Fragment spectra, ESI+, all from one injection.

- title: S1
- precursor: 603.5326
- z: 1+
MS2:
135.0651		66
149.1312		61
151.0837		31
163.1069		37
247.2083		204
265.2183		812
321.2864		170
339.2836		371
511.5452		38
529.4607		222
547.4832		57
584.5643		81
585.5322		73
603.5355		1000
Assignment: Best ion formula, uncertain: C39H71O4+. Elutes at 23.3 min.

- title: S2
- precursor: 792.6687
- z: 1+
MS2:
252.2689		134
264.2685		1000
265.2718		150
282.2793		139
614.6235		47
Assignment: Tentatively the lipid HexCer 42:2;O2 (C48H91NO8, [M+H-H2O]+). Confidence 0.70. Elutes at 23.4 min.
Fragment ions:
614.6235 C42H80NO+
282.2793 C18H36NO+
264.2685 C18H34N+
252.2689 C17H34N+

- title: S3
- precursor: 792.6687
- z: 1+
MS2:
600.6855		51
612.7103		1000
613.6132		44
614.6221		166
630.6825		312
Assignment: Composition C48H90NO7+; not identified further. This scan alone may not settle the call. Much of the strong signal is not assigned to this ion. Elutes at 23.4 min.

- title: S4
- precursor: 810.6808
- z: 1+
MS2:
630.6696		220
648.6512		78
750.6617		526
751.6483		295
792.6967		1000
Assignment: Best ion formula, uncertain: C48H92NO8+. This scan alone may not settle the call. Elutes at 23.4 min.

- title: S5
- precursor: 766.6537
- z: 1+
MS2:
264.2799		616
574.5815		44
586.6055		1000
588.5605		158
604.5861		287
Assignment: Likely formula C46H89NO8 ([M+H-H2O]+, ion C46H88NO7+). This scan alone may not settle the call. Confidence 0.92. Elutes at 23.4 min.
Fragment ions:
588.5605 C43H72+•

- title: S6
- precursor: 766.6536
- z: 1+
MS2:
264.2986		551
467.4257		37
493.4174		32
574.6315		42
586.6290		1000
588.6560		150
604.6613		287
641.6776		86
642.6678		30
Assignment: Likely formula C46H89NO8 ([M+H-H2O]+, ion C46H88NO7+). This scan alone may not settle the call. Confidence 0.92. Elutes at 23.6 min.
Fragment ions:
586.6290 C41H80N+

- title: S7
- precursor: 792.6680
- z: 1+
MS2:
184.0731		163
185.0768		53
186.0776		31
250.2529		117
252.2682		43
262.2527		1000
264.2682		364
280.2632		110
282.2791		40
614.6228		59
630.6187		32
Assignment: Tentatively the lipid HexCer 42:2;O2 (C48H91NO8, [M+H-H2O]+). Confidence 0.61. Elutes at 23.6 min.
Fragment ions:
614.6228 C42H80NO+
282.2791 C18H36NO+
280.2632 C18H34NO+
264.2682 C18H34N+
262.2527 C18H32N+
252.2682 C17H34N+
250.2529 C17H32N+
184.0731 C9H12O4+•

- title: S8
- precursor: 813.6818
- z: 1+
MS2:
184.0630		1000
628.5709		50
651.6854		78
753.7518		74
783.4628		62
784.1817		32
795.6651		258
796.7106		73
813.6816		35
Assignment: Best ion formula, uncertain: C47H94N2O6P+. This scan alone may not settle the call. Confidence 0.71. Elutes at 23.8 min.
Fragment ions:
813.6816 C47H94N2O6P+ (precursor)
184.0630 C11H8N2O+•

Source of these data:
Organism: Homo sapiens
Instrument: LTQ Velos ETD
This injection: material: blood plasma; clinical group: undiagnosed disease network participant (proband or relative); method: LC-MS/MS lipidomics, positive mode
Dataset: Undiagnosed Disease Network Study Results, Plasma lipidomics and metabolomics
